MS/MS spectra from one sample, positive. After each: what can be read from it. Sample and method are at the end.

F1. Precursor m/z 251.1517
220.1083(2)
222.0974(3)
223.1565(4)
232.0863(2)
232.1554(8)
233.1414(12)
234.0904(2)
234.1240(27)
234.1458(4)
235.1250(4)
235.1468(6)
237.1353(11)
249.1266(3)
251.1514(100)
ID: Likely formula C12H18N4O2 ([M+H]+, ion C12H19N4O2+). RT 0.6 min.

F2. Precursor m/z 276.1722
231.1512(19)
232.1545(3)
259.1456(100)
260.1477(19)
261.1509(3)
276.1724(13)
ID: Tentative composition C15H22N3O2+. This scan alone may not settle the call. RT 0.9 min.

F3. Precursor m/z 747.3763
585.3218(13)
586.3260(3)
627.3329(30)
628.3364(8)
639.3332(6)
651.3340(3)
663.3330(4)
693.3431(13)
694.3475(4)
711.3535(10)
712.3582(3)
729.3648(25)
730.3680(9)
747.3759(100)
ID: Losses from the precursor: 2 H2O to 711.3535, 3 H2O to 693.3431, C6H10O5 to 585.3218. Candidate ion formulas, none certain: C43H55O11+, score 0.74. The first would be C43H54O11 as [M+H]+. Under C43H55O11+: fragment formulas: 729.3648 C43H53O10+, 711.3535 C43H51O9+, 693.3431 C43H49O8+, 663.3330 C42H47O7+, 651.3340 C41H47O7+, 639.3332 C40H47O7+, 627.3329 C39H47O7+, 585.3218 C37H45O6+. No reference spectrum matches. RT 1.0 min.

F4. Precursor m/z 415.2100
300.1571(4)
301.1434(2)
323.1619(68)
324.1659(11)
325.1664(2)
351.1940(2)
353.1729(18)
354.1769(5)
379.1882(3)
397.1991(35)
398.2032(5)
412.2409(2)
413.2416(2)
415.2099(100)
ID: Candidate ion formulas, none certain: C22H32NaO6+, score 0.13. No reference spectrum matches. RT 1.2 min.

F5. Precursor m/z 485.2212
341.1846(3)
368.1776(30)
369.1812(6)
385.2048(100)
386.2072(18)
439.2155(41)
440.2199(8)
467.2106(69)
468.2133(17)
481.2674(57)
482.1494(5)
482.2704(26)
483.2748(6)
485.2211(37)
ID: Tentative composition C25H30FN4O5+. RT 1.2 min.
Assigned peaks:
  485.2211 precursor
  467.2106 C25H28FN4O4+ loss of H2O
  439.2155 C24H28FN4O3+ loss of CH2O2
  368.1776 C21H23FN3O2+

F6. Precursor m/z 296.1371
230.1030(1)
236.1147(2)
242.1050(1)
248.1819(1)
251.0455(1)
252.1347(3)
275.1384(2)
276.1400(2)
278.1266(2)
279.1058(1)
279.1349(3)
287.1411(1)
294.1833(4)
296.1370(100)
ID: Losses from the precursor: 3 H2O to 242.1050, C2H4O2 to 236.1147. No formula scored well. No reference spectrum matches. RT 1.2 min.

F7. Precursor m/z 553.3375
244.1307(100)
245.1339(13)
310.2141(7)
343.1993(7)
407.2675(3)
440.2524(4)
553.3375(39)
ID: [M+H]+ of C26H44N6O7; a weak lead is CC(C)CC(N)C(=O)N1CCCC1C(=O)NC(C(=O)N1CCCC1C(=O)NC(CCC(N)=O)C(=O)O)C(C)C or something close to it. RT 1.8 min.
Chance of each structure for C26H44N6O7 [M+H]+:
  CC(C)CC(N)C(=O)N1CCCC1C(=O)NC(C(=O)N1CCCC1C(=O)NC(CCC(N)=O)C(=O)O)C(C)C (0.50)
  CCC(C)C(N)C(=O)N1CCCC1C(=O)NC(C(=O)N1CCCC1C(=O)NC(CCC(N)=O)C(=O)O)C(C)C (in silico) (0.07)
  something else (0.43)

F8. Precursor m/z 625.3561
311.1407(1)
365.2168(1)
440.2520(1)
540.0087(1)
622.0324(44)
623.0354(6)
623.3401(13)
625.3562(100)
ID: The ion is C27H50N6NaO9+. This ion alone may not settle the call. RT 2.5 min.

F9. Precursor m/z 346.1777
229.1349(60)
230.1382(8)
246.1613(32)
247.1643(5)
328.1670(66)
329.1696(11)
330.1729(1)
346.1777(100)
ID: Tentative composition C18H24N3O4+. RT 2.6 min.
Assigned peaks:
  346.1777 precursor
  328.1670 C18H22N3O3+ loss of H2O

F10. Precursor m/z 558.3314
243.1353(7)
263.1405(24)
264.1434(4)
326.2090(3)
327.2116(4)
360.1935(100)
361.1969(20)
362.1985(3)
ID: [M+H]+ of C29H43N5O6; probably CC(C)C(N)C(=O)NC(C(=O)N1CCCC1C(=O)N1CCCC1C(=O)NC(Cc1ccccc1)C(=O)O)C(C)C or a near isomer. Class: Polypeptides. RT 2.6 min.
Chance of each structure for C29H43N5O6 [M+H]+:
  CC(C)C(N)C(=O)NC(C(=O)N1CCCC1C(=O)N1CCCC1C(=O)NC(Cc1ccccc1)C(=O)O)C(C)C (0.76)
  something else (0.24)
Assigned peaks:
  263.1405 C17H17N3+•

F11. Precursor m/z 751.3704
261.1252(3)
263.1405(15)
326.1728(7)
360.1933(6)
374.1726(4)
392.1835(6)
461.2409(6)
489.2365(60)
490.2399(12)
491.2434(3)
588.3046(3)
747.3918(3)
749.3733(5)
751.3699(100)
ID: [M+H]+ of C38H50N6O10; a weak lead is CC(C)C(NC(=O)C1CCCN1C(=O)C(N)Cc1ccc(O)cc1)C(=O)NC(CCC(=O)O)C(=O)N1CCCC1C(=O)NC(Cc1ccccc1)C(=O)O or something close to it. RT 2.6 min.
Chance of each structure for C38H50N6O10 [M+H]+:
  CC(C)C(NC(=O)C1CCCN1C(=O)C(N)Cc1ccc(O)cc1)C(=O)NC(CCC(=O)O)C(=O)N1CCCC1C(=O)NC(Cc1ccccc1)C(=O)O (0.50)
  CC(C)C(NC(=O)C(N)Cc1ccc(O)cc1)C(=O)N1CCCC1C(=O)NC(CCC(=O)O)C(=O)N1CCCC1C(=O)NC(Cc1ccccc1)C(=O)O (0.11)
  something else (0.39)
Assigned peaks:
  751.3699 precursor
  263.1405 C17H17N3+•

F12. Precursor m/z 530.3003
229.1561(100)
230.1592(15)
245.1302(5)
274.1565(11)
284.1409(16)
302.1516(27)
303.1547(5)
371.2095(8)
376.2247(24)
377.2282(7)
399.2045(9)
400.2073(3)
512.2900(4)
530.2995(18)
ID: Likely formula C27H39N5O6 ([M+H]+, ion C27H40N5O6+). RT 2.8 min.

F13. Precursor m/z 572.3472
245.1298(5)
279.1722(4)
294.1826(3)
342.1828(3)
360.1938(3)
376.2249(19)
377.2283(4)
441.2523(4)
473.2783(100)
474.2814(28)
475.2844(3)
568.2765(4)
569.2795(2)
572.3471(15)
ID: No formula scored well. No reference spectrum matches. RT 2.9 min.

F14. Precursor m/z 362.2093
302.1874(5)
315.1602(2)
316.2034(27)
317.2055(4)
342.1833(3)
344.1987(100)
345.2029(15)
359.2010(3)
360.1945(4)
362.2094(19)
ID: Candidate ion formulas, none certain: C17H33NO5P+, score 0.45. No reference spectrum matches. RT 3.4 min.

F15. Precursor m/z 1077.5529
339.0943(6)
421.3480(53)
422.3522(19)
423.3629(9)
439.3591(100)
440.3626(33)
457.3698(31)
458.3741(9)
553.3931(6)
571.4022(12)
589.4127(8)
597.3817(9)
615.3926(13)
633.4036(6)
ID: [M+H]+ of C52H84O23; a weak lead is CC1(C)CC2C3=CCC4C5(C)CCC(OC6OC(C(=O)O)C(O)C(O)C6OC6OC(CO)C(O)C(O)C6O)C(C)(CO)C5CCC4(C)C3(C)CCC2(C)C(OC2OCC(O)C(OC3OCC(O)C(O)C3O)C2O)C1O or something close to it. RT 3.4 min.
Assigned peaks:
  633.4036 C29H61O14+
  615.3926 C29H59O13+
  597.3817 C29H57O12+
  457.3698 C30H49O3+
  439.3591 C30H47O2+
  423.3629 C30H47O+
  421.3480 C30H45O+

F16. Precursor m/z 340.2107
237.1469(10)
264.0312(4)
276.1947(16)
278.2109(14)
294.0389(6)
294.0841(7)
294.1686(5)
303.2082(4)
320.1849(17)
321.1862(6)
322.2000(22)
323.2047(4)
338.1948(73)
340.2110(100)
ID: Tentative composition C16H31NNaO5+. This scan alone may not settle the call. RT 3.9 min.

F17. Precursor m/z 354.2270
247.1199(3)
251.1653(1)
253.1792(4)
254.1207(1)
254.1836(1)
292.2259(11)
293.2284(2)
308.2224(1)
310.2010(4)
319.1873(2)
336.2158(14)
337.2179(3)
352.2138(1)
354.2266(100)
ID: Losses from the precursor: H2O + NH3 to 319.1873. Candidate ion formulas, none certain: C17H33NNaO5+, score 0.14. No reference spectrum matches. RT 4.3 min.

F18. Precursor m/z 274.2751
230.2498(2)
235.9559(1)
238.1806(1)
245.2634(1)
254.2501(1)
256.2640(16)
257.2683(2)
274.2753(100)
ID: Losses from the precursor: H2O to 256.2640. Candidate ion formulas, none certain: C16H36NO2+, score 0.88. The first would be C16H35NO2 as [M+H]+. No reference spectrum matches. RT 4.4 min.

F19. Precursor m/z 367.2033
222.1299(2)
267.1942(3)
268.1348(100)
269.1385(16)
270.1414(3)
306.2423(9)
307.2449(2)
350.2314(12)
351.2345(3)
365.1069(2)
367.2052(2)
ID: Tentative composition C22H27N2O3+. RT 4.7 min.

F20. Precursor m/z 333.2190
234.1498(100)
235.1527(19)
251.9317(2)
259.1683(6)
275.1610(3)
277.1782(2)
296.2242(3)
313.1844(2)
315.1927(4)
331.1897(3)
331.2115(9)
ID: Tentative composition C19H29N2O3+. RT 4.7 min.
Assigned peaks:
  259.1683 C17H23O2+ loss of C2H6N2O
  234.1498 C14H20NO2+ loss of C5H9NO

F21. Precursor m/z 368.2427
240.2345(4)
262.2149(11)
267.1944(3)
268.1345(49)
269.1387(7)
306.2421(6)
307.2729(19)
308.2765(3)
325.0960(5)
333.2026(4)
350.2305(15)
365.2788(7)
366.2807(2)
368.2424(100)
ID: Likely formula C18H35NO5 ([M+Na]+, ion C18H35NNaO5+). RT 4.8 min.

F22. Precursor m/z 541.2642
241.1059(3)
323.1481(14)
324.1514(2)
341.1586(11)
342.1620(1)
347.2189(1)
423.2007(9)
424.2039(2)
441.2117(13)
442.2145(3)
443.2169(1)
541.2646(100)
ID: Likely formula C25H42O11 ([M+Na]+, ion C25H42NaO11+). Class: Carboxylic acids and derivatives. RT 5.4 min.
Assigned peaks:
  541.2646 precursor
  441.2117 C22H33O9+
  347.2189 C19H32NaO4+
  241.1059 C12H17O5+

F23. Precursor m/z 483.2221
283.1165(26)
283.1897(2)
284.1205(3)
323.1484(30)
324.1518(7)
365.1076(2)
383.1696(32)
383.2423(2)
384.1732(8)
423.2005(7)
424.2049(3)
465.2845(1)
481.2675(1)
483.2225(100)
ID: Tentative composition C22H36NaO10+. RT 5.5 min.
Assigned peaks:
  483.2225 precursor
  383.1696 C19H27O8+
  323.1484 C17H23O6+
  283.1897 C16H27O4+

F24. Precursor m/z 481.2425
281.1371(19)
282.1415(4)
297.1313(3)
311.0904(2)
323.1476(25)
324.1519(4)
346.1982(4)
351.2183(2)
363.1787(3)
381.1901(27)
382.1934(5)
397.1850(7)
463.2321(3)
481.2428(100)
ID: No formula scored well. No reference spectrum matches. RT 5.7 min.

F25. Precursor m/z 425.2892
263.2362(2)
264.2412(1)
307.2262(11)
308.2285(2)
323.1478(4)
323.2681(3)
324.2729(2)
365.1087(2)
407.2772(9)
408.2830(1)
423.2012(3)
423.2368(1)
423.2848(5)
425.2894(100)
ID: Tentative composition C22H42NaO6+. RT 5.9 min.

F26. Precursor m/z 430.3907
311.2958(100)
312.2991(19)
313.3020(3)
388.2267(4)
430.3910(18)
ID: [M]+ of C25H52NO4; a weak lead is bis(2-hydroxyethyl)-methyl-(2-octadecanoyloxyethyl)azanium, CCCCCCCCCCCCCCCCCC(=O)OCC[N+](C)(CCO)CCO or something close to it. RT 6.9 min.
Chance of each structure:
  bis(2-hydroxyethyl)-methyl-(2-octadecanoyloxyethyl)azanium, CCCCCCCCCCCCCCCCCC(=O)OCC[N+](C)(CCO)CCO as [M]+ (0.62)
  2-(2-prop-2-enoxyethoxy)ethyl octadecanoate, C=CCOCCOCCOC(=O)CCCCCCCCCCCCCCCCC as [M+NH4]+ (0.04)
  2-[2-[2-(methylamino)ethoxy]ethoxy]ethyl octadecanoate, CCCCCCCCCCCCCCCCCC(=O)OCCOCCOCCNC as [M+H]+ (0.03)
  something else (0.31)
Assigned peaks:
  430.3910 precursor
  311.2958 C20H39O2+

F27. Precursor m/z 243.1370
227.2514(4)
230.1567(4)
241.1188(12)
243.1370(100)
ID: Tentative composition C14H20NaO2+. RT 7.0 min.

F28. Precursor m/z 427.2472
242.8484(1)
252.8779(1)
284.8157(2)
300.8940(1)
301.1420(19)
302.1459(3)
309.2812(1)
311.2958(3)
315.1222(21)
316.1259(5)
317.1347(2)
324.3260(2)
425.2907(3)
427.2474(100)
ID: Tentative composition C24H36NaO5+. This scan alone may not settle the call. RT 8.3 min.

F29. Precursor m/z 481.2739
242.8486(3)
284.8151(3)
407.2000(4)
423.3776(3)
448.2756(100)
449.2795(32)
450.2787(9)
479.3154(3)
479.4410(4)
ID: Candidate ion formulas, none certain: C26H42O6P+, score 0.33. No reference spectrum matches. RT 9.3 min.

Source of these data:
Organism: Streptomyces sp. S29
Acquired on: Bruker maXis II
Preparation in this study: Sec-butanol extracts of ISP2 cultures, desferrioxamine-rich fractions, LC-MS on a Bruker maXis II.
Medium: ISP2
Treatment: monoculture (no partner)
Study: Lupine rhizosphere culture collection - Streptomyces sp. S29 coculture dataset
Keywords: Streptomyces, Actinobacteria, Coculture, siderophores
